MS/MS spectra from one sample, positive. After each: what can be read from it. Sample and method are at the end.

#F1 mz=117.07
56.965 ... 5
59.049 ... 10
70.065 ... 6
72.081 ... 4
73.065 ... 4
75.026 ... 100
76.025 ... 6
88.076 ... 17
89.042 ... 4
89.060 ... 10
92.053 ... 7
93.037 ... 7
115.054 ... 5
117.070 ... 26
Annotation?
Not annotated. RT = 8.0 min

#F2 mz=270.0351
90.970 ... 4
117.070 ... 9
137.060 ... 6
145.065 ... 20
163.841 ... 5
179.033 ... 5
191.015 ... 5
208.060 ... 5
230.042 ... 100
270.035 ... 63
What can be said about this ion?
No confident match or formula. RT = 8.0 min

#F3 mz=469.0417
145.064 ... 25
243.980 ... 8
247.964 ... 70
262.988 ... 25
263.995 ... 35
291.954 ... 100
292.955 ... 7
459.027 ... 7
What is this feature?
Unknown. RT = 8.0 min

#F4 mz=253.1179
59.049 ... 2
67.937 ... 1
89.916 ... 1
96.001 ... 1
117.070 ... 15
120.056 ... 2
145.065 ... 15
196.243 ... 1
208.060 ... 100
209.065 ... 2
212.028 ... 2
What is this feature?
Not annotated. RT = 8.0 min

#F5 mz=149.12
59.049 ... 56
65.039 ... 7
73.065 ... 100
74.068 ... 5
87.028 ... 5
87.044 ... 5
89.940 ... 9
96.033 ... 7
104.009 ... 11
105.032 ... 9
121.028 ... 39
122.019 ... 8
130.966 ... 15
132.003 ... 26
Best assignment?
No confident match or formula. RT = 8.3 min

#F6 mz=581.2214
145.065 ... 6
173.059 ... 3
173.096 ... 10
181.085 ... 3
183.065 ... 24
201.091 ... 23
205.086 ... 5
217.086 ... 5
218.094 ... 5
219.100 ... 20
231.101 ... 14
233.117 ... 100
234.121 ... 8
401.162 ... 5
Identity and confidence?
Unknown. RT = 8.4 min

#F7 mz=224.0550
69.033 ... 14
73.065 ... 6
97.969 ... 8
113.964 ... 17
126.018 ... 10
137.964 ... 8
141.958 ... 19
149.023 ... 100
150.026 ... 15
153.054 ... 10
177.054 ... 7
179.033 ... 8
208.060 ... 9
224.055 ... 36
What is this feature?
Unassigned. RT = 8.4 min

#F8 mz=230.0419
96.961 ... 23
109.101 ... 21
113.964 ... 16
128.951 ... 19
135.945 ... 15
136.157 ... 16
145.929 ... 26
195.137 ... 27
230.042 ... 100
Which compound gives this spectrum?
Reads as inorganic or metal-containing ion. A better scan would help confirm this. RT = 8.4 min

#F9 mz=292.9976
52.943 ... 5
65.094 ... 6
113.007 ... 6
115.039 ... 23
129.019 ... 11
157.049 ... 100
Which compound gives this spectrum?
No annotation. RT = 8.6 min

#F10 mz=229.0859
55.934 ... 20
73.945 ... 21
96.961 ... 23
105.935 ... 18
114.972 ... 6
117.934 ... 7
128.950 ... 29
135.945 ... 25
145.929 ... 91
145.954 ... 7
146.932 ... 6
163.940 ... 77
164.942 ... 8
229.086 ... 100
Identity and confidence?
Reads as inorganic or metal-containing ion. RT = 8.7 min

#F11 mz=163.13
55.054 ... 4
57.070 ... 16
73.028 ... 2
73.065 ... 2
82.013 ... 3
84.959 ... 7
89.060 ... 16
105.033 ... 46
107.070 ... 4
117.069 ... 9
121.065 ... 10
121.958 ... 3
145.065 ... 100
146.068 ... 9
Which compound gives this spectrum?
Fragments with one fitting formula: 89.060 C4H9O2+. Possible markers: 89.060 (polyethylene glycol unit). RT = 8.7 min

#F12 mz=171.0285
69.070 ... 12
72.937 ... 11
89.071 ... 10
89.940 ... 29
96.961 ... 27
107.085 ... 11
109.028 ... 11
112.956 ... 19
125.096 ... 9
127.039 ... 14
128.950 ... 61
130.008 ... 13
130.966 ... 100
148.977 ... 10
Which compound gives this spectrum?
No confident match or formula. RT = 8.9 min

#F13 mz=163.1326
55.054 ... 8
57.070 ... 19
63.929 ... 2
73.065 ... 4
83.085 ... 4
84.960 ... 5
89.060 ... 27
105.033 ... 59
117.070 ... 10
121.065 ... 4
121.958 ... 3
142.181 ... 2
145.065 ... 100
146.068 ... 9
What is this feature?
Fragments with one fitting formula: 89.060 C4H9O2+, 57.070 C4H9+. Possible markers: 89.060 (polyethylene glycol unit). RT = 8.9 min

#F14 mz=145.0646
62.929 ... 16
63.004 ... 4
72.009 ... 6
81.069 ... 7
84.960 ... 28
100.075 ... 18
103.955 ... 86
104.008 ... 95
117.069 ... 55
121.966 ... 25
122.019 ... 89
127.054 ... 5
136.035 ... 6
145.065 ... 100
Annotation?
No confident match or formula. RT = 9.0 min

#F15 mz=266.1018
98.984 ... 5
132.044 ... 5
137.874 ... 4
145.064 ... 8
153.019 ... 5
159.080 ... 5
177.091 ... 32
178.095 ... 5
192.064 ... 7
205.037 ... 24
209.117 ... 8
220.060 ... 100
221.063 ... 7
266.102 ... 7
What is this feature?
Not annotated. RT = 9.0 min

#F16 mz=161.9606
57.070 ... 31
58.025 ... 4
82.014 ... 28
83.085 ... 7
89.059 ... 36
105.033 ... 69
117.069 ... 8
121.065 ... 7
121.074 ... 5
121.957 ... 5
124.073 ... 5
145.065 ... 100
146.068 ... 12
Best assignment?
Unknown. RT = 9.1 min

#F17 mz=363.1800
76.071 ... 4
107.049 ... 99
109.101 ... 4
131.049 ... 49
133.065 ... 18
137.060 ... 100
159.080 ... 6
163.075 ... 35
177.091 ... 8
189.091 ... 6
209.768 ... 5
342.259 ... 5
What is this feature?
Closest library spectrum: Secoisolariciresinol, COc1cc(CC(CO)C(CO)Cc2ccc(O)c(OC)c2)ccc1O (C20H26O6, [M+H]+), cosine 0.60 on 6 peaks; too weak to name it. RT = 9.2 min

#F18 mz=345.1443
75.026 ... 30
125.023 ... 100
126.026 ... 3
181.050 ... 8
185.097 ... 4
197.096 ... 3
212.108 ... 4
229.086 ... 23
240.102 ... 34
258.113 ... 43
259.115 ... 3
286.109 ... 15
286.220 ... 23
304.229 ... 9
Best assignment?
No confident match or formula. RT = 9.4 min

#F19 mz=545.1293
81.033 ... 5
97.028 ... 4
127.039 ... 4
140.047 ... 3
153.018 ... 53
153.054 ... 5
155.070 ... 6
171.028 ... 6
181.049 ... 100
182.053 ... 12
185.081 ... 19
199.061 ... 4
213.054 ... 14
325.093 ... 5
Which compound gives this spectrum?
Unassigned. RT = 9.4 min

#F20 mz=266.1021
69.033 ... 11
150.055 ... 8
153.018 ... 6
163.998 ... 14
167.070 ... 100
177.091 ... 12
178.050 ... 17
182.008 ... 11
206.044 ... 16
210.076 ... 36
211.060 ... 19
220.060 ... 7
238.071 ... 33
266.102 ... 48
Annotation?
Unassigned. RT = 9.5 min

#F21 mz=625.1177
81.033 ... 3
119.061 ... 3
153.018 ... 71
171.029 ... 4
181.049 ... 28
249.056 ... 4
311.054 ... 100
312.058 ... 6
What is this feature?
Unknown. RT = 9.5 min

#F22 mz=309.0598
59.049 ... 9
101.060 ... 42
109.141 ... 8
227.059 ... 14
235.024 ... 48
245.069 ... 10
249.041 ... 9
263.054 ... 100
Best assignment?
Fragments with one fitting formula: 59.049 C3H7O+. RT = 9.6 min

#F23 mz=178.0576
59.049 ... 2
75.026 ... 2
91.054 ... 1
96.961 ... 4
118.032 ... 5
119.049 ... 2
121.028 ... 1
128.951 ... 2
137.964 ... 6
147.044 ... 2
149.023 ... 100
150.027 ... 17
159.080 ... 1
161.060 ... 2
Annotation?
Ion formula probably C10H9O3+. The selected precursor is its M+1 isotope peak. RT = 9.6 min

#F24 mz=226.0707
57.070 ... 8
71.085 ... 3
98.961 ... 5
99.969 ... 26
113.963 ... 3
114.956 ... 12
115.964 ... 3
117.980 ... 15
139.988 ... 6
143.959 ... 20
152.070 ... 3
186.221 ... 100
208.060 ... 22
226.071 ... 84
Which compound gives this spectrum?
Fragments with one fitting formula: 57.070 C4H9+. RT = 9.7 min

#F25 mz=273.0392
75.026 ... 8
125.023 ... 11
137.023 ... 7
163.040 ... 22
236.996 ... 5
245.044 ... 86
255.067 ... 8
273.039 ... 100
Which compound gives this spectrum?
Unassigned. RT = 9.8 min

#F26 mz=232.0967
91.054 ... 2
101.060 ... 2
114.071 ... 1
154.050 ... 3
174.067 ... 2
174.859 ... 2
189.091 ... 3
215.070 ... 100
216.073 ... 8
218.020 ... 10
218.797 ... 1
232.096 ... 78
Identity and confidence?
No annotation. RT = 9.9 min

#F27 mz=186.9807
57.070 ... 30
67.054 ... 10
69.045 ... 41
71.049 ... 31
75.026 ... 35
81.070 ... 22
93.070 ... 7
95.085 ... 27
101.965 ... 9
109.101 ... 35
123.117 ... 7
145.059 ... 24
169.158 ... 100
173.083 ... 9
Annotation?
Unassigned. RT = 10.0 min

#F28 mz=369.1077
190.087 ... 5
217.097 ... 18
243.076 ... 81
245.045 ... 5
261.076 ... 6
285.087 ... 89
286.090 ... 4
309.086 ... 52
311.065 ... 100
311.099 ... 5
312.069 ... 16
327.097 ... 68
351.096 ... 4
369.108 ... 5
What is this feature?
Unknown. RT = 10.1 min

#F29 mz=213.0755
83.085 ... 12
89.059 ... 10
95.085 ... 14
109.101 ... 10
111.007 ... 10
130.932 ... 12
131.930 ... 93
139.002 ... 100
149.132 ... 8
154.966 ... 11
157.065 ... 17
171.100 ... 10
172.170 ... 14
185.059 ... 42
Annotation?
Fragments with one fitting formula: 89.059 C4H9O2+, 83.085 C6H11+. RT = 10.4 min

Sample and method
Listed for the study as a whole: Bacteria, Fungi
MS platform: Q Exactive Plus
Extract: ethanol swab extract
Material: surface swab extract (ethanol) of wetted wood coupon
Method: reverse phase LC-MS/MS, Q Exactive Plus
Dataset: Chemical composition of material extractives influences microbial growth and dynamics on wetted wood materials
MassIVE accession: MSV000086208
